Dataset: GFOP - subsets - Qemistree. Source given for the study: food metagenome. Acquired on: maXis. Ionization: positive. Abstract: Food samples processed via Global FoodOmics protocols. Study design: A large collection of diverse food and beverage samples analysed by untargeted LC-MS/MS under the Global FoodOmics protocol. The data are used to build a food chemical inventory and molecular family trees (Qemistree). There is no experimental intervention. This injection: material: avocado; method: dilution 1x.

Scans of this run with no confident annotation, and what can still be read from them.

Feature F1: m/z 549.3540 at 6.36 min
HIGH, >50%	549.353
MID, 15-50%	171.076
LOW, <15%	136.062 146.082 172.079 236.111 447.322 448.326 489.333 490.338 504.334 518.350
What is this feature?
Neutral losses: C2H4O2 to 489.333. By mass alone: 171.076 C7H11N2O3+. No formula scored well. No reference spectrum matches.

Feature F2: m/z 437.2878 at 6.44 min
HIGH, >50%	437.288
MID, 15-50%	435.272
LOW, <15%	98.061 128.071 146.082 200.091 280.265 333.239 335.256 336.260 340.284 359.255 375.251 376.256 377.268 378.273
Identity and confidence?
Best ion formula, uncertain: C23H42NaO6+.

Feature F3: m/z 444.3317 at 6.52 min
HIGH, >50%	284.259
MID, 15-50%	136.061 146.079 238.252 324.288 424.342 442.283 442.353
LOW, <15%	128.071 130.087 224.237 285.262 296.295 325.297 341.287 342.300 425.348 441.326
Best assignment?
By mass alone: 130.087 C6H12NO2+, 128.071 C6H10NO2+. No formula scored well. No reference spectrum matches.

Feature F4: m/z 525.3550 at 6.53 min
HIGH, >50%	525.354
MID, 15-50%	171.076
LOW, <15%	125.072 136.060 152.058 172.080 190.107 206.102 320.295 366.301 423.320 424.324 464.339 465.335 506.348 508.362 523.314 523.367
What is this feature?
Neutral losses: C2H4O2 to 465.335. By mass alone: 171.076 C7H11N2O3+. No formula scored well. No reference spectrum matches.

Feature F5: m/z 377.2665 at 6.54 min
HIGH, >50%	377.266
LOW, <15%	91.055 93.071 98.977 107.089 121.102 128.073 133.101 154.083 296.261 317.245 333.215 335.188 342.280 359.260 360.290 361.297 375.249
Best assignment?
Best ion formula, uncertain: C21H38NaO4+.

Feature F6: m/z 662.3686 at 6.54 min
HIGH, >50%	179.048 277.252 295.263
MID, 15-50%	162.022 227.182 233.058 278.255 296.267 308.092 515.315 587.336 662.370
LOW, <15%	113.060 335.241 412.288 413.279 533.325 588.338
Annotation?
Neutral losses: C2H5NO2 to 587.336. By mass alone: 113.060 C6H9O2+. No formula scored well. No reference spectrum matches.

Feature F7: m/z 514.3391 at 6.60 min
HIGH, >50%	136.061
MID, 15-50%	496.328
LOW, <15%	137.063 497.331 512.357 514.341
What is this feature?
Neutral losses: H2O to 496.328. No formula scored well. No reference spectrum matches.

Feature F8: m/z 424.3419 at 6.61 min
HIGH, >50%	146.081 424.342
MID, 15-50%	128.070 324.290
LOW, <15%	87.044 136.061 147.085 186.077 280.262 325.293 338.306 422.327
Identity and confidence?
Best ion formula, uncertain: C25H46NO4+.
Peaks:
- 424.342 C25H46NO4+ (precursor)
- 338.306 C21H40NO2+ loss of C4H6O2
- 324.290 C20H38NO2+
- 186.077 C8H12NO4+
- 146.081 C6H12NO3+
- 136.061 C4H10NO4+
- 128.070 C6H10NO2+
- 87.044 C4H7O2+

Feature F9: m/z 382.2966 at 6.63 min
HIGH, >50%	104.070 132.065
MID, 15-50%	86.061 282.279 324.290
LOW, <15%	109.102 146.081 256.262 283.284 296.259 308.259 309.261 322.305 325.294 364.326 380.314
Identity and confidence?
By mass alone: 146.081 C6H12NO3+, 104.070 C4H10NO2+. No formula scored well. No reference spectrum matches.

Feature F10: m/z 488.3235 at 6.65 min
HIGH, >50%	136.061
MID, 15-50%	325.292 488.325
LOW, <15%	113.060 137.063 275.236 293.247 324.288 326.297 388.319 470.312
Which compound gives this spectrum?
No formula scored well. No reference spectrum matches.

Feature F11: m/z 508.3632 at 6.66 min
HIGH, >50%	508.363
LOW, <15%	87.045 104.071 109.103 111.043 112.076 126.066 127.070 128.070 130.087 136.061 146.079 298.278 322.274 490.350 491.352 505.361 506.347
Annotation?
Best ion formula, uncertain: C29H50NO6+.

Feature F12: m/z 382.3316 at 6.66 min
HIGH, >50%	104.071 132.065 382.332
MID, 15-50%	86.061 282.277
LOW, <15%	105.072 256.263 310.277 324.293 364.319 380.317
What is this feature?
C23H44NO3+; most likely C23H43NO3 as [M+H]+. No structure assigned.
Peaks:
- 382.332 C23H44NO3+ (precursor)
- 256.263 C16H34NO+
- 132.065 C5H10NO3+
- 104.071 C4H10NO2+
- 86.061 C4H8NO+

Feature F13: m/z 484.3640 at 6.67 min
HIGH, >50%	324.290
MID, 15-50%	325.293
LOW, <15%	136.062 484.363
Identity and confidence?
Best ion formula, uncertain: C27H50NO6+.
Peaks:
- 484.363 C27H50NO6+ (precursor)
- 324.290 C20H38NO2+
Possible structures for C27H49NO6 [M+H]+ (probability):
- 0.12 CCCCCCCCCCCCCC=CC(OC(C)=O)C(COC(C)=O)NC(=O)OC(C)(C)C
- 0.88 none of these

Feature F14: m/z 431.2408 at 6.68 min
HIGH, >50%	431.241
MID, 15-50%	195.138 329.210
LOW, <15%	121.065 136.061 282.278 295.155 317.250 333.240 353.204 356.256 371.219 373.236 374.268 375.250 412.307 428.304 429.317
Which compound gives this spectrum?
Best ion formula, uncertain: C23H36NaO6+.
Peaks:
- 431.241 C23H36NaO6+ (precursor)
- 375.250 C21H36NaO4+ loss of C2O2
- 373.236 C21H34NaO4+ loss of C2H2O2
- 371.219 C21H32NaO4+ loss of C2H4O2
- 333.240 C19H34NaO3+ loss of C4H2O3
- 329.210 C19H30NaO3+
- 295.155 C16H23O5+
- 195.138 C12H19O2+
- 121.065 C8H9O+

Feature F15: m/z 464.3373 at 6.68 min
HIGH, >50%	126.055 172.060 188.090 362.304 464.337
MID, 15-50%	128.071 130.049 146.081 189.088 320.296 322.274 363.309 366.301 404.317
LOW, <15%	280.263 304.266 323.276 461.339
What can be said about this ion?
Best ion formula, uncertain: C27H46NO5+.
Peaks:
- 464.337 C27H46NO5+ (precursor)
- 404.317 C25H42NO3+ loss of C2H4O2
- 366.301 C22H40NO3+ loss of C5H6O2
- 322.274 C20H36NO2+
- 320.296 C21H38NO+
- 172.060 C7H10NO4+
- 146.081 C6H12NO3+
- 130.049 C5H8NO3+
- 128.071 C6H10NO2+
- 126.055 C6H8NO2+
